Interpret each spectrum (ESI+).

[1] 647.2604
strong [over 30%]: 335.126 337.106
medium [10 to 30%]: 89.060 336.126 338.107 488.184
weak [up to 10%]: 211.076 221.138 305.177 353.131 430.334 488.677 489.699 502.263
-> Ion formula probably C38H40NaO8+. (p = 0.83). Elutes at 213 s.
Assigned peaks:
m/z 488.184 C29H28O7+•
m/z 353.131 C28H17+
m/z 337.106 C20H17O5+
m/z 335.126 C19H20NaO4+
m/z 211.076 C14H11O2+

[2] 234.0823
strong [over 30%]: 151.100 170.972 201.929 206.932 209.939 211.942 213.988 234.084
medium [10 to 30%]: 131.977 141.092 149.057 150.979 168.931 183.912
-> No confident match or formula. Elutes at 708 s.

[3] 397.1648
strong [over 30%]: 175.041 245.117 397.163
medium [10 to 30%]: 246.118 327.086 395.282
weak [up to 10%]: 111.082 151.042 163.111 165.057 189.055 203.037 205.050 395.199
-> Ion formula probably C23H25O6+. This scan alone may not settle the call. Elutes at 246 s.

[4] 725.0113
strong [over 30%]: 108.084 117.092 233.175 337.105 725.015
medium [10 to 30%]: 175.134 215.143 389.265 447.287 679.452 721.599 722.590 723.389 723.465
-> Not annotated. Elutes at 498 s.

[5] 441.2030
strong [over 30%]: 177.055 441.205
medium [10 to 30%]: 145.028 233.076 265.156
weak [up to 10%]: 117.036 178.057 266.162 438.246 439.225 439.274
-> Likely Diferuloyl putrescine, COc1cc(C=CC(=O)NCCCCNC(=O)C=Cc2ccc(O)c(OC)c2)ccc1O (C24H28N2O6, [M+H]+). (p = 0.90). Elutes at 206 s.
Assigned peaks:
m/z 441.205 precursor
m/z 233.076 C8H13N2O6+
m/z 177.055 C10H9O3+ feruloyl acylium
m/z 145.028 C9H5O2+
Possible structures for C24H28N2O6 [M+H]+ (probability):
Diferuloyl putrescine, COc1cc(C=CC(=O)NCCCCNC(=O)C=Cc2ccc(O)c(OC)c2)ccc1O 90%
other 10%

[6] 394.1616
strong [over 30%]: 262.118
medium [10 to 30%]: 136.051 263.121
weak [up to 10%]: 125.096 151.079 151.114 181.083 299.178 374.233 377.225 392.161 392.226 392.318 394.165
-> Ion formula probably C18H24N3O7+. (p = 0.57). Elutes at 226 s.
Assigned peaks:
m/z 262.118 C13H16N3O3+
m/z 136.051 C6H6N3O+
m/z 125.096 C8H13O+

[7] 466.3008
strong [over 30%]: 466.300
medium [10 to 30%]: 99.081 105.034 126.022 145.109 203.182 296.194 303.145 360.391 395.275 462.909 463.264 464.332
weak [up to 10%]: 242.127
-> Ion formula probably C26H44NO4S+. This scan alone may not settle the call. Elutes at 270 s.

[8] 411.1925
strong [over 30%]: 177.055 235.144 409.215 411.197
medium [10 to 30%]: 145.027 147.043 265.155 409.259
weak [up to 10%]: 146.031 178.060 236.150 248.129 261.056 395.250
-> Ion formula probably C23H27N2O5+. (p = 0.58). Elutes at 202 s.
Assigned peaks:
m/z 265.155 C14H21N2O3+
m/z 248.129 C14H18NO3+
m/z 235.144 C13H19N2O2+
m/z 177.055 C10H9O3+
m/z 147.043 C9H7O2+
Possible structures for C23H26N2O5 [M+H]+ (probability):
COc1cc(C=CC(=O)NCCCCNC(=O)C=Cc2ccc(O)cc2)ccc1O 39%
other 61%

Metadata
Source: Homo sapiens
Acquired on: maXis
Material: feces
Study: Danone fermentation study
